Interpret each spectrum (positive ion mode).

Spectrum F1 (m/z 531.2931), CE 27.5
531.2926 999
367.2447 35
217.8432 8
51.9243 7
Best ion formula, uncertain: C28H44NaO8+.
Peak assignments: 531.2926 precursor; 367.2447 C19H36NaO5+

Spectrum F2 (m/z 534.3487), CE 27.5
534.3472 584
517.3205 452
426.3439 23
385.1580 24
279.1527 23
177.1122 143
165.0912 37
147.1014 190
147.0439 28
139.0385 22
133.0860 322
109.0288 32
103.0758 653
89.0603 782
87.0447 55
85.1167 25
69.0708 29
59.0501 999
Likely COCCOCCOCCOCCOCCOCCOCCOCCOCCOCCOCCO (C23H48O12, [M+NH4]+).
Peak assignments: 534.3472 precursor; 177.1122 C8H17O4+; 147.1014 C7H15O3+ (*CCOCCOCCOC); 133.0860 C6H13O3+; 103.0758 C5H11O2+ (*CCOCCOC); 89.0603 C4H9O2+; 87.0447 C4H7O2+; 59.0501 C3H7O+
Possible structures for C23H48O12 [M+NH4]+ (probability): COCCOCCOCCOCCOCCOCCOCCOCCOCCOCCOCCO (0.71); other (0.29)

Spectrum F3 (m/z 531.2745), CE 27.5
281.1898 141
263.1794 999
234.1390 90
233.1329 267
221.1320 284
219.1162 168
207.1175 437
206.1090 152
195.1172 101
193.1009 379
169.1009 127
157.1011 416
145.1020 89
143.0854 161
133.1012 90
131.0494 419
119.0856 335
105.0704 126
Best ion formula, uncertain: C33H39O6+.
Peak assignments: 281.1898 C20H25O+; 263.1794 C20H23+; 233.1329 C18H17+; 221.1320 C17H17+; 219.1162 C17H15+; 207.1175 C16H15+; 206.1090 C16H14+•; 195.1172 C15H15+; 193.1009 C15H13+; 169.1009 C13H13+; 157.1011 C12H13+; 145.1020 C11H13+; 143.0854 C11H11+; 133.1012 C10H13+; 131.0494 C9H7O+; 119.0856 C9H11+; 105.0704 C8H9+

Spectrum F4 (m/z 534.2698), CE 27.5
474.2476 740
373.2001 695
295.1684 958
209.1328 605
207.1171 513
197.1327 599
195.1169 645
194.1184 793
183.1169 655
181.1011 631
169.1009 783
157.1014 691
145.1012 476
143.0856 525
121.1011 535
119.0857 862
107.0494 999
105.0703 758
Best ion formula, uncertain: C28H40NO9+.
Peak assignments: 474.2476 C26H36NO7+; 373.2001 C22H29O5+; 209.1328 C16H17+; 207.1171 C16H15+; 197.1327 C15H17+; 195.1169 C15H15+; 194.1184 C11H16NO2+; 183.1169 C14H15+; 181.1011 C14H13+; 169.1009 C13H13+; 157.1014 C12H13+; 145.1012 C11H13+; 143.0856 C11H11+; 121.1011 C9H13+; 119.0857 C9H11+; 107.0494 C7H7O+; 105.0703 C8H9+

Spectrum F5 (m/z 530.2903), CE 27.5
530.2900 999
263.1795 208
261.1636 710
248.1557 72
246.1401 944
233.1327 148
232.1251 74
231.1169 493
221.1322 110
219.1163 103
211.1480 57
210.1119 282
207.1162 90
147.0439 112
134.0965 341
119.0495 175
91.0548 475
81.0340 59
Fragments with one fitting formula: 134.0965 C9H12N+, 81.0340 C5H5O+. No formula scored well. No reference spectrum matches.

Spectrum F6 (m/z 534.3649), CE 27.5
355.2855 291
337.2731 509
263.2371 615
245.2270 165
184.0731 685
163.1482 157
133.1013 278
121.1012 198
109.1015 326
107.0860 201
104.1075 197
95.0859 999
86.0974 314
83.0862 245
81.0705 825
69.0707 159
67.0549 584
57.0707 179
Fragments with one fitting formula: 163.1482 C12H19+, 133.1013 C10H13+, 121.1012 C9H13+, 109.1015 C8H13+, 107.0860 C8H11+, 104.1075 C5H14NO+, 95.0859 C7H11+. Possible markers: 104.1075 (choline). No formula scored well. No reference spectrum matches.

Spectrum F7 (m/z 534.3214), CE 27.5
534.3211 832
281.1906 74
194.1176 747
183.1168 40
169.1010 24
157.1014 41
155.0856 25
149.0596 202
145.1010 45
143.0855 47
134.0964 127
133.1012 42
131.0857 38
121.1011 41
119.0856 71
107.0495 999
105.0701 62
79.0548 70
Best ion formula, uncertain: C33H44NO5+.
Peak assignments: 534.3211 precursor; 281.1906 C20H25O+; 194.1176 C11H16NO2+; 183.1168 C14H15+; 157.1014 C12H13+; 149.0596 C9H9O2+; 145.1010 C11H13+; 143.0855 C11H11+; 134.0964 C9H12N+; 133.1012 C10H13+; 121.1011 C9H13+; 119.0856 C9H11+; 107.0495 C7H7O+; 105.0701 C8H9+; 79.0548 C6H7+

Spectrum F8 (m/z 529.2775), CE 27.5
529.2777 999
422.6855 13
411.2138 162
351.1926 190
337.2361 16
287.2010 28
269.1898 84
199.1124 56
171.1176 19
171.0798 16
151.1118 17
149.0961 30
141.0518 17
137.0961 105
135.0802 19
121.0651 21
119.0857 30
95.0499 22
C28H42NaO8+; most likely C28H42O8 as [M+Na]+. No structure assigned.
Peak assignments: 529.2777 precursor; 411.2138 C23H32NaO5+; 351.1926 C21H28NaO3+; 337.2361 C18H34NaO4+; 287.2010 C19H27O2+; 269.1898 C19H25O+; 199.1124 C14H15O+; 171.1176 C13H15+; 171.0798 C12H11O+; 151.1118 C10H15O+; 149.0961 C10H13O+; 141.0518 C5H10NaO3+; 137.0961 C9H13O+; 135.0802 C9H11O+; 121.0651 C8H9O+; 119.0857 C9H11+; 95.0499 C6H7O+
Possible structures for C28H42O8 [M+Na]+ (probability): CC(=O)OC1C2C(CC=C3CC(O)CCC32C)C2(O)CCC(C(C)=O)C2(C)C1OC(=O)C(O)C(C)C (0.26); other (0.74)

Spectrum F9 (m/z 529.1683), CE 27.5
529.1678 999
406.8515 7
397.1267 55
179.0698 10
C25H30NaO11+; most likely C25H30O11 as [M+Na]+. No structure assigned.
Peak assignments: 529.1678 precursor; 397.1267 C20H22NaO7+; 179.0698 C10H11O3+

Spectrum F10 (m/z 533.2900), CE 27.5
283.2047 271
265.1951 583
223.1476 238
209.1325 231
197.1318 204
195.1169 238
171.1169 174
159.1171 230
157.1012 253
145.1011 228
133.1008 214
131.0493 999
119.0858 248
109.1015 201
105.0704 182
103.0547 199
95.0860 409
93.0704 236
Best ion formula, uncertain: C33H41O6+.
Peak assignments: 265.1951 C20H25+; 223.1476 C17H19+; 209.1325 C16H17+; 197.1318 C15H17+; 195.1169 C15H15+; 171.1169 C13H15+; 159.1171 C12H15+; 157.1012 C12H13+; 145.1011 C11H13+; 133.1008 C10H13+; 131.0493 C9H7O+; 119.0858 C9H11+; 109.1015 C8H13+; 105.0704 C8H9+; 103.0547 C8H7+; 95.0860 C7H11+; 93.0704 C7H9+

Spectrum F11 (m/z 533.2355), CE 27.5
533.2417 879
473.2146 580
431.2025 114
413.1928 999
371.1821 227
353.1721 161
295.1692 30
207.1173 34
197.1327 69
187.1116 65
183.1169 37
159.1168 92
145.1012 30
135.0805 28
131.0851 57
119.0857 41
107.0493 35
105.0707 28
Neutral losses: C2H4O2 to 473.2146, C6H10O5 to 371.1821, C6H12O6 to 353.1721. Fragments with one fitting formula: 159.1168 C12H15+. No formula scored well. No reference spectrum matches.

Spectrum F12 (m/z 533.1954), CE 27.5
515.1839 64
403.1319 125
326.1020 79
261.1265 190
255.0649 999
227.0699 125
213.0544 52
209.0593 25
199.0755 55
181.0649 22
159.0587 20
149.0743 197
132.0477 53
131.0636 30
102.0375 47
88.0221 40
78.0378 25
Ranked ion formulas (unconfirmed): C26H33N2O8S+ 0.59. Assuming C26H33N2O8S+: assigned ions: 515.1839 C26H31N2O7S+, 403.1319 C20H23N2O5S+, 326.1020 C18H16NO5+, 261.1265 C11H21N2O3S+, 149.0743 C5H13N2OS+, 132.0477 C5H10NOS+, 102.0375 C4H8NS+, 88.0221 C3H6NS+. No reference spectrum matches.

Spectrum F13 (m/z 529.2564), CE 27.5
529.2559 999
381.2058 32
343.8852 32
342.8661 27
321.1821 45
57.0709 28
C31H38NaO6+; most likely C31H38O6 as [M+Na]+. No structure assigned.
Peak assignments: 529.2559 precursor; 381.2058 C24H29O4+; 321.1821 C20H26NaO2+; 57.0709 C4H9+

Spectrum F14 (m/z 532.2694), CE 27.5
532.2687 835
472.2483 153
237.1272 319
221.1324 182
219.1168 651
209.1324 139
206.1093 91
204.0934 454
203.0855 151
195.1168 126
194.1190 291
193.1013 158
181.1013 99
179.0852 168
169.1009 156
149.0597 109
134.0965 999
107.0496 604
Neutral losses: C2H4O2 to 472.2483. Ranked ion formulas (unconfirmed): C32H38NO6+ 0.80. Assuming C32H38NO6+: assigned ions: 472.2483 C30H34NO4+, 237.1272 C17H17O+, 221.1324 C17H17+, 219.1168 C17H15+, 209.1324 C16H17+, 203.0855 C16H11+, 195.1168 C15H15+, 193.1013 C15H13+, 181.1013 C14H13+, 179.0852 C14H11+, 169.1009 C13H13+, 149.0597 C9H9O2+, 134.0965 C9H12N+, 107.0496 C7H7O+. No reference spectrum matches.

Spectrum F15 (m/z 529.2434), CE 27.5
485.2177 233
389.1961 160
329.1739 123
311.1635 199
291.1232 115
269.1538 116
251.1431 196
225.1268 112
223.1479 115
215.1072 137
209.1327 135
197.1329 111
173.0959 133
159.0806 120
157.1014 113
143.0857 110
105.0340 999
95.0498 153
Best ion formula, uncertain: C29H37O9+.
Peak assignments: 485.2177 C27H33O8+; 389.1961 C22H29O6+; 311.1635 C20H23O3+; 291.1232 C16H19O5+; 269.1538 C18H21O2+; 251.1431 C18H19O+; 225.1268 C16H17O+; 223.1479 C17H19+; 215.1072 C14H15O2+; 209.1327 C16H17+; 197.1329 C15H17+; 173.0959 C12H13O+; 159.0806 C11H11O+; 157.1014 C12H13+; 143.0857 C11H11+; 105.0340 C7H5O+; 95.0498 C6H7O+

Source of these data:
Species named by the depositors: Taxus wallichiana var. chinensis
MS platform: Q Exactive
Title: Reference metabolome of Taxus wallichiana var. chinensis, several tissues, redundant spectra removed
